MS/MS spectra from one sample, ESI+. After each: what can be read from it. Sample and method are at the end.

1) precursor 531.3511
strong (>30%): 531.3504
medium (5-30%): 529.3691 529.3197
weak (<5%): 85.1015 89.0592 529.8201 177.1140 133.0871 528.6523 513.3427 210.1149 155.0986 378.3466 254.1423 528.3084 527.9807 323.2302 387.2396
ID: Best ion formula, uncertain: C26H52NaO9+. This ion alone may not settle the call. Observed at 6.1 min.

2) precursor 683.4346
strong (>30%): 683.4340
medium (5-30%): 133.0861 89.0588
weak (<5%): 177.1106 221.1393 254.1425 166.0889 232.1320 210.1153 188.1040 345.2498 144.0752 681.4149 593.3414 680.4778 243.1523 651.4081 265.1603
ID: Best ion formula, uncertain: C37H63O11+. A better scan would help confirm this. Observed at 6.2 min.

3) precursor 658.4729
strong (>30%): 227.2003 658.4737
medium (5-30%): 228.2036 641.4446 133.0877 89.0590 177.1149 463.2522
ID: Main product ions: 641.4446 C32H65O12+, 227.2003 C14H27O2+. Likely CCCCCCCCCCCC(=O)OCCOCCOCCOCCOCCOCCOCCOCCOCCOCCO or a close isomer (C32H64O12, [M+NH4]+). Likely class: Fatty Acyls. Observed at 6.1 min.
Structure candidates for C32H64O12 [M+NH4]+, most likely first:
- CCCCCCCCCCCC(=O)OCCOCCOCCOCCOCCOCCOCCOCCOCCOCCO: 72%
- none of these: 28%

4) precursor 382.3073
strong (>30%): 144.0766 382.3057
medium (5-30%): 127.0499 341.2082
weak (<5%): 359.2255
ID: Best ion formula, uncertain: C21H40N3O3+. A better scan would help confirm this. Observed at 6.0 min.

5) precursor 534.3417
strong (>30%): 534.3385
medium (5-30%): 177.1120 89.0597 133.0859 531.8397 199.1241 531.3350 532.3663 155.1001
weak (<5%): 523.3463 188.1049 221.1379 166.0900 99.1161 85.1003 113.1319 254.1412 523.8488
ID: Fragments with one fitting formula: 133.0859 C6H13O3+, 99.1161 C7H15+, 89.0597 C4H9O2+. Commonly read as 133.0859 (polyethylene glycol unit), 89.0597 (polyethylene glycol unit), though other structures fit. Observed at 6.0 min.

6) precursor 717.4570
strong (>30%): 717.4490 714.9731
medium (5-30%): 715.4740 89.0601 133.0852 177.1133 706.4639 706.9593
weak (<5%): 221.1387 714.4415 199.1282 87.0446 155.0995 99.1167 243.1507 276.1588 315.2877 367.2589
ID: Fragments with one fitting formula: 99.1167 C7H15+, 89.0601 C4H9O2+. Commonly read as 89.0601 (polyethylene glycol unit), though other structures fit. Observed at 6.2 min.

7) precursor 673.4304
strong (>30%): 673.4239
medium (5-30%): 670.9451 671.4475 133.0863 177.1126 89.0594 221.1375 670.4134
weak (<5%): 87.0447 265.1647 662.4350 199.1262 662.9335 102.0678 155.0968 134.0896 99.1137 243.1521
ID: Fragments with one fitting formula: 133.0863 C6H13O3+, 89.0594 C4H9O2+. Commonly read as 133.0863 (polyethylene glycol unit), 89.0594 (polyethylene glycol unit), though other structures fit. Observed at 6.2 min.

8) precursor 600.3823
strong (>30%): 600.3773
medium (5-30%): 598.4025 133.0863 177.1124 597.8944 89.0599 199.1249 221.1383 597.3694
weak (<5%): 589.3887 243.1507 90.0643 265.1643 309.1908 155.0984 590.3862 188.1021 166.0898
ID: Fragments with one fitting formula: 133.0863 C6H13O3+, 89.0599 C4H9O2+. Commonly read as 133.0863 (polyethylene glycol unit), 89.0599 (polyethylene glycol unit), though other structures fit. Observed at 6.0 min.

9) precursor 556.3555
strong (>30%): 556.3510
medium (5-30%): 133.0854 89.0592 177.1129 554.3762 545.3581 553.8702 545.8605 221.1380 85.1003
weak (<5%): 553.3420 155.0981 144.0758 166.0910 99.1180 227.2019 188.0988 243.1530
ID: Fragments with one fitting formula: 144.0758 C5H10N3O2+, 89.0592 C4H9O2+, 85.1003 C6H13+. Commonly read as 89.0592 (polyethylene glycol unit), though other structures fit. Observed at 6.0 min.

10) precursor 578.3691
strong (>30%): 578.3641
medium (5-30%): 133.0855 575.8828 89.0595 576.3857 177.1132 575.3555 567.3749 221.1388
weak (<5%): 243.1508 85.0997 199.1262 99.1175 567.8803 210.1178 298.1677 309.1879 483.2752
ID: Fragments with one fitting formula: 133.0855 C6H13O3+, 89.0595 C4H9O2+. Commonly read as 133.0855 (polyethylene glycol unit), 89.0595 (polyethylene glycol unit), though other structures fit. Observed at 6.0 min.

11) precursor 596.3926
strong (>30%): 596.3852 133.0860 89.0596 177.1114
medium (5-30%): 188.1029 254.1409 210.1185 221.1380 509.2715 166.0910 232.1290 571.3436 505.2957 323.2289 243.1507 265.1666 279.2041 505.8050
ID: Fragments with one fitting formula: 133.0860 C6H13O3+, 89.0596 C4H9O2+. Commonly read as 133.0860 (polyethylene glycol unit), 89.0596 (polyethylene glycol unit), though other structures fit. Observed at 6.2 min.

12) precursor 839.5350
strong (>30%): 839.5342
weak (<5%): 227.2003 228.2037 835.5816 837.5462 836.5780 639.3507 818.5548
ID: Best ion formula, uncertain: C40H80NaO16+. This ion alone may not settle the call. Observed at 6.1 min.

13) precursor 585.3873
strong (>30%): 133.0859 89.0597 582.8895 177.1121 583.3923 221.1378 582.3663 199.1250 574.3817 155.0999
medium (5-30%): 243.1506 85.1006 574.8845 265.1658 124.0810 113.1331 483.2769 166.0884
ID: Fragments with one fitting formula: 133.0859 C6H13O3+, 89.0597 C4H9O2+, 85.1006 C6H13+. Commonly read as 133.0859 (polyethylene glycol unit), 89.0597 (polyethylene glycol unit), though other structures fit. Observed at 6.2 min.

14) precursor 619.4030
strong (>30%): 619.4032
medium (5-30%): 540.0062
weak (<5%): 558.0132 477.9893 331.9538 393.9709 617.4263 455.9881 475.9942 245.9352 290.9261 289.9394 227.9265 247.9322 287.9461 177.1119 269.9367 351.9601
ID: Best ion formula, uncertain: C30H60NaO11+. A better scan would help confirm this. Observed at 6.1 min.

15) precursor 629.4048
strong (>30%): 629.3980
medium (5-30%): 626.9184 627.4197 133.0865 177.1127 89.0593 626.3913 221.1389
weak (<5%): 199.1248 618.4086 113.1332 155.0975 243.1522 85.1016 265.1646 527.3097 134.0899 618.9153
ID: Fragments with one fitting formula: 89.0593 C4H9O2+, 85.1016 C6H13+. Commonly read as 89.0593 (polyethylene glycol unit), though other structures fit. Observed at 6.2 min.

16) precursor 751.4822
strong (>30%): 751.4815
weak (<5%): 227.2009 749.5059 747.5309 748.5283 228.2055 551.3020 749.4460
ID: Fragments: 551.3020 C24H48NaO12+, 227.2009 C14H27O2+. Tentatively CCCCCCCCCCCC(=O)OCCOCCOCCOCCOCCOCCOCCOCCOCCOCCOCCOCCO or a related isomer (C36H72O14, [M+Na]+). Observed at 6.1 min.

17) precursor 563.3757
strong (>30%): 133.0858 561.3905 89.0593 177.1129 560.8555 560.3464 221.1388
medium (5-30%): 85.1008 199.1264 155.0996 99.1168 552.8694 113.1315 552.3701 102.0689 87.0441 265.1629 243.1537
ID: Fragments with one fitting formula: 133.0858 C6H13O3+, 89.0593 C4H9O2+, 85.1008 C6H13+. Commonly read as 133.0858 (polyethylene glycol unit), 89.0593 (polyethylene glycol unit), though other structures fit. Observed at 6.2 min.

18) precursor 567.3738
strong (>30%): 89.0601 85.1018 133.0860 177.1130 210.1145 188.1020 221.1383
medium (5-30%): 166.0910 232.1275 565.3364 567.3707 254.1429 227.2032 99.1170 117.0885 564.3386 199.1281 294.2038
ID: Fragments with one fitting formula: 133.0860 C6H13O3+, 99.1170 C7H15+, 89.0601 C4H9O2+. Commonly read as 133.0860 (polyethylene glycol unit), 89.0601 (polyethylene glycol unit), though other structures fit. Observed at 6.0 min.

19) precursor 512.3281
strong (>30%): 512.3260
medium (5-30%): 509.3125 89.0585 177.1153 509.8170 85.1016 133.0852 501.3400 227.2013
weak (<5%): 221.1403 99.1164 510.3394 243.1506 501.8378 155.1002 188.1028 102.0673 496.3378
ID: Fragments with one fitting formula: 99.1164 C7H15+, 85.1016 C6H13+. Observed at 6.0 min.

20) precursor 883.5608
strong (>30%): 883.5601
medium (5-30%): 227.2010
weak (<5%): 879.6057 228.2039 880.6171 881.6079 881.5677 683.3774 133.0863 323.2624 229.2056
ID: Best ion formula, uncertain: C42H84NaO17+. This ion alone may not settle the call. Observed at 6.1 min.

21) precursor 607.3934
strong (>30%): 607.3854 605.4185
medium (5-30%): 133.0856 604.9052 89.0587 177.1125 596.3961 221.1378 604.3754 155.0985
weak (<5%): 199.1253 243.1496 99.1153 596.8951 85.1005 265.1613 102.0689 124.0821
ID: Fragments with one fitting formula: 133.0856 C6H13O3+, 85.1005 C6H13+. Commonly read as 133.0856 (polyethylene glycol unit), though other structures fit. Observed at 6.2 min.

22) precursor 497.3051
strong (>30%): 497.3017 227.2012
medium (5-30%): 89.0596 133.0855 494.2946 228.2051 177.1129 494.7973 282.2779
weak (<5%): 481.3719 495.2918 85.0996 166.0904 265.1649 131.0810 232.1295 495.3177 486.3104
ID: Fragments with one fitting formula: 133.0855 C6H13O3+, 89.0596 C4H9O2+. Commonly read as 133.0855 (polyethylene glycol unit), 89.0596 (polyethylene glycol unit), though other structures fit. Observed at 6.0 min.

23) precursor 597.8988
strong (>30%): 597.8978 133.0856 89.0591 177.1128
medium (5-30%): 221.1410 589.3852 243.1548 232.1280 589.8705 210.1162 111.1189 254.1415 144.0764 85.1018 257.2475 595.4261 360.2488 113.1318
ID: Fragments with one fitting formula: 144.0764 C5H10N3O2+, 133.0856 C6H13O3+, 89.0591 C4H9O2+. Commonly read as 133.0856 (polyethylene glycol unit), 89.0591 (polyethylene glycol unit), though other structures fit. Observed at 6.0 min.

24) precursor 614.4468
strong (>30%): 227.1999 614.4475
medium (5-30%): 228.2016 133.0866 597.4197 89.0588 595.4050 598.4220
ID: Fragments: 597.4197 C30H61O11+, 227.1999 C14H27O2+, 133.0866 C6H13O3+, 89.0588 C4H9O2+. Tentatively CCCCCCCCCCCC(=O)OCCOCCOCCOCCOCCOCCOCCOCCOCCO or a related isomer (C30H60O11, [M+NH4]+). Likely class: Fatty Acyls. Observed at 6.1 min.
Structure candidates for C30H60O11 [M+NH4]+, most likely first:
- CCCCCCCCCCCC(=O)OCCOCCOCCOCCOCCOCCOCCOCCOCCO: 67%
- none of these: 33%

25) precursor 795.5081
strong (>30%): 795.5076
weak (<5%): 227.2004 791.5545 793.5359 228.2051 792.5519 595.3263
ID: Composition C38H76NaO15+; not identified further. This ion alone may not settle the call. Observed at 6.1 min.
